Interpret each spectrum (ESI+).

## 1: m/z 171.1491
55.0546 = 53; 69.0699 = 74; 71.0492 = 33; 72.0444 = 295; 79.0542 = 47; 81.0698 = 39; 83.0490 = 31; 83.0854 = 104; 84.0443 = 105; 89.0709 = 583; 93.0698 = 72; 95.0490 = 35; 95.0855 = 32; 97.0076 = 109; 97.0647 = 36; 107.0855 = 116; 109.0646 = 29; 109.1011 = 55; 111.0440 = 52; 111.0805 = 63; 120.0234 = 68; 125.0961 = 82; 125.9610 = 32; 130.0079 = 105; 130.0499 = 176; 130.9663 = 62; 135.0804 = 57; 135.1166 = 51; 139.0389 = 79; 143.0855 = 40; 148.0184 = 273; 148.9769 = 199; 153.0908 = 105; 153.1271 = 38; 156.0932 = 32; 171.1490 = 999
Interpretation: Tentatively 3-Cyclohexyl-1,1-dimethylurea, CN(C)C(=O)NC1CCCCC1 or a related isomer (C9H18N2O, [M+H]+). Observed at 242 s.
Fragment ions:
  m/z 171.1490 C9H19N2O+ precursor
  m/z 125.0961 C8H13O+ loss of CH6N2
  m/z 111.0805 C7H11O+ loss of C2H8N2
  m/z 109.1011 C8H13+ loss of CH6N2O
  m/z 107.0855 C8H11+ loss of CH8N2O
  m/z 97.0647 C6H9O+ loss of C3H10N2
  m/z 95.0855 C7H11+ loss of C2H8N2O
  m/z 93.0698 C7H9+ loss of C2H10N2O
  m/z 89.0709 C3H9N2O+ loss of C6H10
  m/z 84.0443 C4H6NO+ loss of C5H13N
  m/z 83.0854 C6H11+ loss of C3H8N2O
  m/z 83.0490 C5H7O+ loss of C4H12N2
  m/z 81.0698 C6H9+ loss of C3H10N2O
  m/z 79.0542 C6H7+ loss of C3H12N2O
  m/z 72.0444 C3H6NO+ loss of C6H13N
  m/z 71.0492 C4H7O+
  m/z 69.0699 C5H9+
  m/z 55.0546 C4H7+
Candidates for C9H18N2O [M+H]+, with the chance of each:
  3-Cyclohexyl-1,1-dimethylurea, CN(C)C(=O)NC1CCCCC1, p=0.47
  not listed, p=0.53

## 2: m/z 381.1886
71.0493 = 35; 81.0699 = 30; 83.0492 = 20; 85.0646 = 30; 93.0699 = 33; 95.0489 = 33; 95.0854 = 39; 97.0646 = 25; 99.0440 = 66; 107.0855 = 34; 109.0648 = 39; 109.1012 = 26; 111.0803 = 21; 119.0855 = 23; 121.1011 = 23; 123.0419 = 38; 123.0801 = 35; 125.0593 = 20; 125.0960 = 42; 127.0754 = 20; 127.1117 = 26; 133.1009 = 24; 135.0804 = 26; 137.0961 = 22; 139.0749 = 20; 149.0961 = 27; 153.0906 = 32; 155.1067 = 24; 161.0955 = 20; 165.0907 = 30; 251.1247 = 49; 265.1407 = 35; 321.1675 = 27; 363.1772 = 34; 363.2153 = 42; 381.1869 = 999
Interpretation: Tentative composition C18H30NaO7+. Observed at 253 s.
Fragment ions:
  m/z 381.1869 C18H30NaO7+ precursor
  m/z 363.1772 C18H28NaO6+ loss of H2O
  m/z 321.1675 C16H26NaO5+ loss of C2H4O2
  m/z 265.1407 C13H22NaO4+
  m/z 251.1247 C12H20NaO4+
  m/z 165.0907 C10H13O2+
  m/z 161.0955 C11H13O+
  m/z 155.1067 C9H15O2+
  m/z 153.0906 C9H13O2+
  m/z 149.0961 C10H13O+
  m/z 139.0749 C8H11O2+
  m/z 137.0961 C9H13O+
  m/z 135.0804 C9H11O+
  m/z 133.1009 C10H13+
  m/z 127.1117 C8H15O+
  m/z 127.0754 C7H11O2+
  m/z 125.0960 C8H13O+
  m/z 125.0593 C7H9O2+
  m/z 123.0801 C8H11O+
  m/z 123.0419 C5H8NaO2+
  m/z 121.1011 C9H13+
  m/z 119.0855 C9H11+
  m/z 111.0803 C7H11O+
  m/z 109.1012 C8H13+
  m/z 109.0648 C7H9O+
  m/z 107.0855 C8H11+
  m/z 99.0440 C5H7O2+
  m/z 97.0646 C6H9O+
  m/z 95.0854 C7H11+
  m/z 95.0489 C6H7O+
  m/z 93.0699 C7H9+
  m/z 85.0646 C5H9O+
  m/z 83.0492 C5H7O+
  m/z 81.0699 C6H9+
  m/z 71.0493 C4H7O+

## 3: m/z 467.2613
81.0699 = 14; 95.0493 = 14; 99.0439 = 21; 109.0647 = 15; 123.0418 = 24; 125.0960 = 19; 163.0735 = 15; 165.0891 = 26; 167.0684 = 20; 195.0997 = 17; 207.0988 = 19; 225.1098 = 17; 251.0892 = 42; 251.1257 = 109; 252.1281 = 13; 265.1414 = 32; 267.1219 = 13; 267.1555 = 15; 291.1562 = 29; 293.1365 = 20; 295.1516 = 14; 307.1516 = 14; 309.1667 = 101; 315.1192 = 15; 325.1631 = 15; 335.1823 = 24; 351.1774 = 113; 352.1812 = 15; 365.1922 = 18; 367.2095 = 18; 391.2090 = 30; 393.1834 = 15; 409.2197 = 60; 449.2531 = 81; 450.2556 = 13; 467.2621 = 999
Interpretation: Likely formula C23H40O8 ([M+Na]+, ion C23H40NaO8+). This scan alone may not settle the call. Observed at 244 s.
Fragment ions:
  m/z 467.2621 C23H40NaO8+ precursor
  m/z 409.2197 C20H34NaO7+ loss of C3H6O
  m/z 391.2090 C20H32NaO6+ loss of C3H8O2
  m/z 367.2095 C18H32NaO6+
  m/z 365.1922 C18H30NaO6+
  m/z 351.1774 C17H28NaO6+
  m/z 335.1823 C17H28NaO5+
  m/z 309.1667 C15H26NaO5+
  m/z 307.1516 C15H24NaO5+
  m/z 295.1516 C14H24NaO5+
  m/z 293.1365 C14H22NaO5+
  m/z 291.1562 C15H24NaO4+
  m/z 267.1555 C13H24NaO4+
  m/z 267.1219 C14H19O5+
  m/z 265.1414 C13H22NaO4+
  m/z 251.1257 C12H20NaO4+
  m/z 251.0892 C11H16NaO5+
  m/z 225.1098 C10H18NaO4+
  m/z 207.0988 C10H16NaO3+
  m/z 195.0997 C9H16NaO3+
  m/z 167.0684 C7H12NaO3+
  m/z 165.0891 C8H14NaO2+
  m/z 163.0735 C8H12NaO2+
  m/z 125.0960 C8H13O+
  m/z 123.0418 C5H8NaO2+
  m/z 109.0647 C7H9O+
  m/z 99.0439 C5H7O2+
  m/z 95.0493 C6H7O+
  m/z 81.0699 C6H9+

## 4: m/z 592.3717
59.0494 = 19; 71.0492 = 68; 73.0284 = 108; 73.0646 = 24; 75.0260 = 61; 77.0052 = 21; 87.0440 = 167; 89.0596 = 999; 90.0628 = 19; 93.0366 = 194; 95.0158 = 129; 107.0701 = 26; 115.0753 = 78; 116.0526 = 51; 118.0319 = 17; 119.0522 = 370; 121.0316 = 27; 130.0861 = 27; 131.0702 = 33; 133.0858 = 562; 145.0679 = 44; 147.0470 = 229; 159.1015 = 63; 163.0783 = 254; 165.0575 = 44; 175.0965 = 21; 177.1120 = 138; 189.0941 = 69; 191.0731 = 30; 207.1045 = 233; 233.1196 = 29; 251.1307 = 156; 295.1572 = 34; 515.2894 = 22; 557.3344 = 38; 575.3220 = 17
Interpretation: Low-mass fragments fit 159.1015 C8H15O3+, 133.0858 C6H13O3+, 115.0753 C6H11O2+, 89.0596 C4H9O2+, 87.0440 C4H7O2+, 73.0284 C3H5O2+, 71.0492 C4H7O+. Commonly read as 133.0858 (polyethylene glycol unit), 89.0596 (polyethylene glycol unit), though other structures fit. Observed at 246 s.

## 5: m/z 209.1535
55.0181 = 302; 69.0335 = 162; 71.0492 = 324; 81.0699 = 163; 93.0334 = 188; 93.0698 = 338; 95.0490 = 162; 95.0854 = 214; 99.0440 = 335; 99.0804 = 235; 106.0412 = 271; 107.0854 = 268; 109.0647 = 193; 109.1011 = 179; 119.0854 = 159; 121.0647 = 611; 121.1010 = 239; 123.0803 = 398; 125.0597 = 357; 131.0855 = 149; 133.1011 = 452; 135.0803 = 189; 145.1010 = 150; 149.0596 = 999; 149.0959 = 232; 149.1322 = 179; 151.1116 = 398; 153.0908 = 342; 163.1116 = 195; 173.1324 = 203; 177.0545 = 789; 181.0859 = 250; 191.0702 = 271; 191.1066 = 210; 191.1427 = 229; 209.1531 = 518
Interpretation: Likely formula C13H20O2 ([M+H]+, ion C13H21O2+). Observed at 249 s.
Fragment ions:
  m/z 209.1531 C13H21O2+ precursor
  m/z 191.1427 C13H19O+ loss of H2O
  m/z 173.1324 C13H17+ loss of 2 H2O
  m/z 163.1116 C11H15O+ loss of C2H6O
  m/z 153.0908 C9H13O2+ loss of C4H8
  m/z 151.1116 C10H15O+ loss of C3H6O
  m/z 149.1322 C11H17+ loss of C2H4O2
  m/z 149.0959 C10H13O+ loss of C3H8O
  m/z 145.1010 C11H13+ loss of C2H8O2
  m/z 135.0803 C9H11O+ loss of C4H10O
  m/z 133.1011 C10H13+ loss of C3H8O2
  m/z 131.0855 C10H11+ loss of C3H10O2
  m/z 125.0597 C7H9O2+ loss of C6H12
  m/z 123.0803 C8H11O+ loss of C5H10O
  m/z 121.1010 C9H13+ loss of C4H8O2
  m/z 121.0647 C8H9O+ loss of C5H12O
  m/z 119.0854 C9H11+ loss of C4H10O2
  m/z 109.1011 C8H13+
  m/z 109.0647 C7H9O+
  m/z 107.0854 C8H11+
  m/z 106.0412 C7H6O+•
  m/z 99.0804 C6H11O+
  m/z 99.0440 C5H7O2+
  m/z 95.0854 C7H11+
  m/z 95.0490 C6H7O+
  m/z 93.0698 C7H9+
  m/z 93.0334 C6H5O+
  m/z 81.0699 C6H9+
  m/z 71.0492 C4H7O+
  m/z 69.0335 C4H5O+
  m/z 55.0181 C3H3O+

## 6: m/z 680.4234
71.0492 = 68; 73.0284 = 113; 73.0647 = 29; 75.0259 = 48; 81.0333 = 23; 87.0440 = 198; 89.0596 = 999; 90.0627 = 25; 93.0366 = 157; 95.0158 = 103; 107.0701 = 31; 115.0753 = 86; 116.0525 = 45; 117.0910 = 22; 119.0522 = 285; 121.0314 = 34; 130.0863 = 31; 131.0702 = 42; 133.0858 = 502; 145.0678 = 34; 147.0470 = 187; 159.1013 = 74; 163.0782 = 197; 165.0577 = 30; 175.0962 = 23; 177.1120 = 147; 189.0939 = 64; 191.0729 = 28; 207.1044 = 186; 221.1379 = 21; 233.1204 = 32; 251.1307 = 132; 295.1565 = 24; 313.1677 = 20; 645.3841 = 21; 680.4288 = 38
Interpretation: Low-mass fragments fit 159.1013 C8H15O3+, 133.0858 C6H13O3+, 115.0753 C6H11O2+, 89.0596 C4H9O2+, 87.0440 C4H7O2+, 73.0284 C3H5O2+, 71.0492 C4H7O+. Commonly read as 133.0858 (polyethylene glycol unit), 89.0596 (polyethylene glycol unit), though other structures fit. Observed at 252 s.

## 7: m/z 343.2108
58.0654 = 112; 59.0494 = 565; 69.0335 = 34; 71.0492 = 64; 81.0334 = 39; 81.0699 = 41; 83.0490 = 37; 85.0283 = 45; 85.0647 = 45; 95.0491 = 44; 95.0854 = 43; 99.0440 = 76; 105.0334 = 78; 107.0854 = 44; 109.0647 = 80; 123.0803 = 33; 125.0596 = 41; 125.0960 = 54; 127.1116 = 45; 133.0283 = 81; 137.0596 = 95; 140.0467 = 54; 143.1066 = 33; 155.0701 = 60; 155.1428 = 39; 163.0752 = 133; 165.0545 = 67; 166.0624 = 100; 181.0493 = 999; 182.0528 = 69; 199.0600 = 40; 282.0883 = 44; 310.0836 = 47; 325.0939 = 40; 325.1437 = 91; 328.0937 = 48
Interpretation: Reads as metal adduct ion. Observed at 244 s.

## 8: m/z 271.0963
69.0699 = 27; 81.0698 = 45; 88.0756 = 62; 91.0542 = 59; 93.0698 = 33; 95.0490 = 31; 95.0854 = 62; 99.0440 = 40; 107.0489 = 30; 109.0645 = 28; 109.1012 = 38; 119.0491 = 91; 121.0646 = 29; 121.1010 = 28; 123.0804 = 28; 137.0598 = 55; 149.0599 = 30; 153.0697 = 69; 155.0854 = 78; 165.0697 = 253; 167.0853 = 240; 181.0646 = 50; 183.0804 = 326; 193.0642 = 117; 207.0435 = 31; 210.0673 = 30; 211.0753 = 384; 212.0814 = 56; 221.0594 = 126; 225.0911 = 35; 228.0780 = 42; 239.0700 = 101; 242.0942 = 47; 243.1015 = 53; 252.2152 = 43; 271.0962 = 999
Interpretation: Tentatively COc1cc(C=Cc2ccc(O)c(C=O)c2)ccc1O or a related isomer (C16H14O4, [M+H]+). Likely class: Stilbenes. Observed at 253 s.
Fragment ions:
  m/z 271.0962 C16H15O4+ precursor
  m/z 243.1015 C15H15O3+ loss of CO
  m/z 242.0942 C15H14O3+•
  m/z 239.0700 C15H11O3+ loss of CH4O
  m/z 228.0780 C14H12O3+•
  m/z 225.0911 C15H13O2+ loss of CH2O2
  m/z 221.0594 C15H9O2+ loss of CH6O2
  m/z 211.0753 C14H11O2+ loss of C2H4O2
  m/z 193.0642 C14H9O+ loss of C2H6O3
  m/z 183.0804 C13H11O+ loss of C3H4O3
  m/z 181.0646 C13H9O+ loss of C3H6O3
  m/z 167.0853 C13H11+
  m/z 165.0697 C13H9+
  m/z 155.0854 C12H11+
  m/z 153.0697 C12H9+
  m/z 149.0599 C9H9O2+
  m/z 137.0598 C8H9O2+
  m/z 123.0804 C8H11O+
  m/z 121.0646 C8H9O+
  m/z 119.0491 C8H7O+
  m/z 109.0645 C7H9O+
  m/z 107.0489 C7H7O+
  m/z 99.0440 C5H7O2+
  m/z 95.0490 C6H7O+
  m/z 93.0698 C7H9+
  m/z 91.0542 C7H7+
  m/z 81.0698 C6H9+
  m/z 69.0699 C5H9+
Candidates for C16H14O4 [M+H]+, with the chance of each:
  COc1cc(C=Cc2ccc(O)c(C=O)c2)ccc1O, p=0.12
  COc1cc(C=Cc2ccc(O)cc2)cc(C=O)c1O (in silico), p=0.05
  not listed, p=0.83

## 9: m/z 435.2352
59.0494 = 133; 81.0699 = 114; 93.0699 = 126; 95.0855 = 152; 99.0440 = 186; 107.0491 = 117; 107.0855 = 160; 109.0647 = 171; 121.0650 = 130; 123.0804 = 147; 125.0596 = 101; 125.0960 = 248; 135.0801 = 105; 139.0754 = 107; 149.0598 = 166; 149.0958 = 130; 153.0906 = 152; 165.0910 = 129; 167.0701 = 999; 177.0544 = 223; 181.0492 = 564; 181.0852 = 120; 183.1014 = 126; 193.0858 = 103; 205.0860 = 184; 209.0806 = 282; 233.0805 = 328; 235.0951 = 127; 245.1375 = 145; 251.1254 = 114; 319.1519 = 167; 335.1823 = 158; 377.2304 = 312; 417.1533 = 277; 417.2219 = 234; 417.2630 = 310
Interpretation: Ranked ion formulas (unconfirmed): C22H36NaO7+ (score 0.68, explains 84%). The first would be C22H36O7 as [M+Na]+. If C22H36NaO7+: peaks explained: 377.2304 C20H34NaO5+, 335.1823 C17H28NaO5+, 319.1519 C16H24NaO5+, 251.1254 C12H20NaO4+, 245.1375 C12H21O5+, 233.0805 C13H13O4+, 209.0806 C11H13O4+, 205.0860 C12H13O3+, 193.0858 C11H13O3+, 183.1014 C10H15O3+, 181.0852 C10H13O3+, 181.0492 C9H9O4+, 177.0544 C10H9O3+, 167.0701 C9H11O3+, 165.0910 C10H13O2+, 153.0906 C9H13O2+, 149.0958 C10H13O+, 149.0598 C9H9O2+, 139.0754 C8H11O2+, 135.0801 C9H11O+, 125.0960 C8H13O+, 125.0596 C7H9O2+, 123.0804 C8H11O+, 121.0650 C8H9O+, 109.0647 C7H9O+, 107.0855 C8H11+, 107.0491 C7H7O+, 99.0440 C5H7O2+, 95.0855 C7H11+, 93.0699 C7H9+, 81.0699 C6H9+, 59.0494 C3H7O+. Observed at 251 s.

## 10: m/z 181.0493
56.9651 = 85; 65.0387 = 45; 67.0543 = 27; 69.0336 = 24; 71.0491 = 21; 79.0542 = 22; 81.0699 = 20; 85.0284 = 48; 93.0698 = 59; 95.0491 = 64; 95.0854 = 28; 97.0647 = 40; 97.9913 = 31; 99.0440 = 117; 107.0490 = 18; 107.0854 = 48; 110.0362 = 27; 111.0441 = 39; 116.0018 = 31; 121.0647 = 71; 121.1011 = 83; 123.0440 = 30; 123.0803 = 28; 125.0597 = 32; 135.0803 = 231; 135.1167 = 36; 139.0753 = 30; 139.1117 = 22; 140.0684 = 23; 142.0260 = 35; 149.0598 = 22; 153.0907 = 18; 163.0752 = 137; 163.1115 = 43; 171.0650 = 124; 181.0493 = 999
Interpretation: Composition C9H9O4+; not identified further. Observed at 251 s.

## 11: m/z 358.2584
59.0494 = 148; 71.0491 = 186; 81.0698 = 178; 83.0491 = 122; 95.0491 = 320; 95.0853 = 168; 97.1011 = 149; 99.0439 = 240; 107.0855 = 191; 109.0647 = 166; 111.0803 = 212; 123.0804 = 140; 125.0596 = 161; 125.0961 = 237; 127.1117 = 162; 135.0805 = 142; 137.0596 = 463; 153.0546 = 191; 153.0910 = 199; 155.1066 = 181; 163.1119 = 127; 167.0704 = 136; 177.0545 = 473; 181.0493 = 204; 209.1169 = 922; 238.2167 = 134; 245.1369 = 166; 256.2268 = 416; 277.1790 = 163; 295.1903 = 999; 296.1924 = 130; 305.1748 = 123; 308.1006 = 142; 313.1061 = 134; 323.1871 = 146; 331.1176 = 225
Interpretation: Composition C19H36NO5+; not identified further. This scan alone may not settle the call. Observed at 252 s.
Fragment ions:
  m/z 295.1903 C17H27O4+ loss of C2H9NO
  m/z 277.1790 C17H25O3+ loss of C2H11NO2
  m/z 256.2268 C15H30NO2+
  m/z 238.2167 C15H28NO+
  m/z 181.0493 C9H9O4+
  m/z 177.0545 C10H9O3+
  m/z 167.0704 C9H11O3+
  m/z 163.1119 C11H15O+
  m/z 155.1066 C9H15O2+
  m/z 153.0910 C9H13O2+
  m/z 153.0546 C8H9O3+
  m/z 137.0596 C8H9O2+
  m/z 135.0805 C9H11O+
  m/z 127.1117 C8H15O+
  m/z 125.0961 C8H13O+
  m/z 125.0596 C7H9O2+
  m/z 123.0804 C8H11O+
  m/z 111.0803 C7H11O+
  m/z 109.0647 C7H9O+
  m/z 107.0855 C8H11+
  m/z 99.0439 C5H7O2+
  m/z 97.1011 C7H13+
  m/z 95.0853 C7H11+
  m/z 95.0491 C6H7O+
  m/z 83.0491 C5H7O+
  m/z 81.0698 C6H9+
  m/z 71.0491 C4H7O+
  m/z 59.0494 C3H7O+

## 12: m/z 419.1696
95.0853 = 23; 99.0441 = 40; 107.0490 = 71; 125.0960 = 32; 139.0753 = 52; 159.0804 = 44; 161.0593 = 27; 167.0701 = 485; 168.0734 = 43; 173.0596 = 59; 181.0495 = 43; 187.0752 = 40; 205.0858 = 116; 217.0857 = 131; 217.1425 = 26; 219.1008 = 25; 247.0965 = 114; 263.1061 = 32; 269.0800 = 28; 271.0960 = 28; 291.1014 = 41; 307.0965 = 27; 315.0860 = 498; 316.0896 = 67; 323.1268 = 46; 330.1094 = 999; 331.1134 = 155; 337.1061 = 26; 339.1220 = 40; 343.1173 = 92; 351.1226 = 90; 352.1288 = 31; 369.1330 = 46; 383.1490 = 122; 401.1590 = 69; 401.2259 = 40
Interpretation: [M+H]+ of C22H26O8; probably syringaresinol, COc1cc(C2OCC3C(c4cc(OC)c(O)c(OC)c4)OCC23)cc(OC)c1O or a near isomer. Observed at 242 s.
Fragment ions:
  m/z 401.1590 C22H25O7+ loss of H2O
  m/z 383.1490 C22H23O6+ loss of 2 H2O
  m/z 369.1330 C21H21O6+ loss of CH6O2
  m/z 351.1226 C21H19O5+ loss of CH8O3
  m/z 343.1173 C19H19O6+ loss of C3H8O2
  m/z 330.1094 C18H18O6+•
  m/z 323.1268 C20H19O4+ loss of C2H8O4
  m/z 315.0860 C17H15O6+
  m/z 291.1014 C19H15O3+
  m/z 247.0965 C14H15O4+
  m/z 217.0857 C13H13O3+
  m/z 205.0858 C12H13O3+
  m/z 187.0752 C12H11O2+
  m/z 181.0495 C9H9O4+
  m/z 173.0596 C11H9O2+
  m/z 167.0701 C9H11O3+
  m/z 159.0804 C11H11O+
  m/z 139.0753 C8H11O2+
  m/z 107.0490 C7H7O+
  m/z 99.0441 C5H7O2+
Candidates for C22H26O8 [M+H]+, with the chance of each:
  syringaresinol, COc1cc(C2OCC3C(c4cc(OC)c(O)c(OC)c4)OCC23)cc(OC)c1O, p=0.34
  not listed, p=0.66

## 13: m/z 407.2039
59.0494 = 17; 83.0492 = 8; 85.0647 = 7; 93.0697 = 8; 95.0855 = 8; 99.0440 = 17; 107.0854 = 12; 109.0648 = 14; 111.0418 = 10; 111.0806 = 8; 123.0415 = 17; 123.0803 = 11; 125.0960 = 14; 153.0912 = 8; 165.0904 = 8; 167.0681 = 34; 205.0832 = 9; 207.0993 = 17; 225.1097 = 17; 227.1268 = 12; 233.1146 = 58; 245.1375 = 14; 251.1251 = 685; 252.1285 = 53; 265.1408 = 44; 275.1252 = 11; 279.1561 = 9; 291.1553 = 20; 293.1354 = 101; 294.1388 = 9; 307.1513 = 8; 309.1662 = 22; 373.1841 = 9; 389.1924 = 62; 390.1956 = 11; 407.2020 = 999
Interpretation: Tentative composition C20H32NaO7+. This scan alone may not settle the call. Observed at 246 s.
Fragment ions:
  m/z 407.2020 C20H32NaO7+ precursor
  m/z 389.1924 C20H30NaO6+ loss of H2O
  m/z 293.1354 C14H22NaO5+
  m/z 265.1408 C13H22NaO4+
  m/z 251.1251 C12H20NaO4+
  m/z 233.1146 C12H18NaO3+
  m/z 167.0681 C7H12NaO3+

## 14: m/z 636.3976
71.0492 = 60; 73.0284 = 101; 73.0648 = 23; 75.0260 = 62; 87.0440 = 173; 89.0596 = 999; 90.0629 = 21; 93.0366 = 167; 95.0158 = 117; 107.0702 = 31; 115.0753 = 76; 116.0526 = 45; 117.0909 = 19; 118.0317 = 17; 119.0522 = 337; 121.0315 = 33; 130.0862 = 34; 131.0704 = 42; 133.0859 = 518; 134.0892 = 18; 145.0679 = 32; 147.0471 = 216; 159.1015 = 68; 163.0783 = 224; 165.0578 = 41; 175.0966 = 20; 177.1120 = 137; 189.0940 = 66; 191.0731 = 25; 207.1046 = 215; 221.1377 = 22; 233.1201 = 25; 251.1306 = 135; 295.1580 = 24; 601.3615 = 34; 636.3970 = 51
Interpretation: Low-mass fragments fit 159.1015 C8H15O3+, 133.0859 C6H13O3+, 115.0753 C6H11O2+, 89.0596 C4H9O2+, 87.0440 C4H7O2+, 73.0284 C3H5O2+, 71.0492 C4H7O+. Commonly read as 133.0859 (polyethylene glycol unit), 89.0596 (polyethylene glycol unit), though other structures fit. Observed at 249 s.

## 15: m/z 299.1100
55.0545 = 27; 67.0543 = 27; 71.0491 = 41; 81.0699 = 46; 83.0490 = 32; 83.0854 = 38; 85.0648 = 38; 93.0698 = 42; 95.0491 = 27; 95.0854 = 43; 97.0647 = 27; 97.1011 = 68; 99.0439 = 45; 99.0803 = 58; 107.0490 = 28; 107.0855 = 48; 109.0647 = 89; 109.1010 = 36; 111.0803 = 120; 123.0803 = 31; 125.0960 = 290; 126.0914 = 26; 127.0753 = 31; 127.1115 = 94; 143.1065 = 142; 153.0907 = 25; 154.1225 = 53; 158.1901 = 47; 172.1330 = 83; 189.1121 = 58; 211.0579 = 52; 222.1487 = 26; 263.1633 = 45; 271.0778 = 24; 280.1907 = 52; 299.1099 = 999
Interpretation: Tentative composition C12H20NaO7+. Observed at 253 s.
Fragment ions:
  m/z 299.1099 C12H20NaO7+ precursor
  m/z 271.0778 C10H16NaO7+ loss of C2H4
  m/z 211.0579 C8H12NaO5+ loss of C4H8O2
  m/z 189.1121 C9H17O4+
  m/z 153.0907 C9H13O2+
  m/z 143.1065 C8H15O2+
  m/z 127.1115 C8H15O+
  m/z 127.0753 C7H11O2+
  m/z 125.0960 C8H13O+
  m/z 123.0803 C8H11O+
  m/z 111.0803 C7H11O+
  m/z 109.1010 C8H13+
  m/z 109.0647 C7H9O+
  m/z 107.0855 C8H11+
  m/z 107.0490 C7H7O+
  m/z 99.0803 C6H11O+
  m/z 99.0439 C5H7O2+
  m/z 97.1011 C7H13+
  m/z 97.0647 C6H9O+
  m/z 95.0854 C7H11+
  m/z 95.0491 C6H7O+
  m/z 93.0698 C7H9+
  m/z 85.0648 C5H9O+
  m/z 83.0854 C6H11+
  m/z 83.0490 C5H7O+
  m/z 81.0699 C6H9+
  m/z 71.0491 C4H7O+
  m/z 67.0543 C5H7+
  m/z 55.0545 C4H7+

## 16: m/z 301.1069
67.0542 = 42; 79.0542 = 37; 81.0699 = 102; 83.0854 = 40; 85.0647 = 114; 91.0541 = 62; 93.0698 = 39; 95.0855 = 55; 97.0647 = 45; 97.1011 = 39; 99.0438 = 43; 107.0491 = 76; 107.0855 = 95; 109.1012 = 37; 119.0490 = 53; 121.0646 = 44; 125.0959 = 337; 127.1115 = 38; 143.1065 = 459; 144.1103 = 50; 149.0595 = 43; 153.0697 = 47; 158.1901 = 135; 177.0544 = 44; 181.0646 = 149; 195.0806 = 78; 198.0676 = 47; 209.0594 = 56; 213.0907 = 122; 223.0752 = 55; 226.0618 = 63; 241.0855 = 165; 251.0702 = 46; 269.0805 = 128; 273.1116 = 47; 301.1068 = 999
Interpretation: Composition C17H17O5+; not identified further. Observed at 248 s.
Fragment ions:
  m/z 301.1068 C17H17O5+ precursor
  m/z 273.1116 C16H17O4+ loss of CO
  m/z 269.0805 C16H13O4+ loss of CH4O
  m/z 251.0702 C16H11O3+ loss of CH6O2
  m/z 241.0855 C15H13O3+ loss of C2H4O2
  m/z 226.0618 C14H10O3+•
  m/z 223.0752 C15H11O2+ loss of C2H6O3
  m/z 213.0907 C14H13O2+ loss of C3H4O3
  m/z 209.0594 C14H9O2+ loss of C3H8O3
  m/z 198.0676 C13H10O2+•
  m/z 195.0806 C14H11O+
  m/z 181.0646 C13H9O+
  m/z 177.0544 C10H9O3+
  m/z 153.0697 C12H9+
  m/z 149.0595 C9H9O2+
  m/z 121.0646 C8H9O+
  m/z 119.0490 C8H7O+
  m/z 107.0855 C8H11+
  m/z 107.0491 C7H7O+
  m/z 99.0438 C5H7O2+
  m/z 97.0647 C6H9O+
  m/z 95.0855 C7H11+
  m/z 93.0698 C7H9+
  m/z 91.0541 C7H7+
  m/z 85.0647 C5H9O+
  m/z 83.0854 C6H11+
  m/z 81.0699 C6H9+
  m/z 79.0542 C6H7+
  m/z 67.0542 C5H7+

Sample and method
Source given for the study: built environment
Instrument: Q Exactive
This injection: setting: teaching building; surface location: elevator_callButton; method: C18 positive ESI Q Exactive Plus; material: metal surface swab; extract: 50% ethanol
Project: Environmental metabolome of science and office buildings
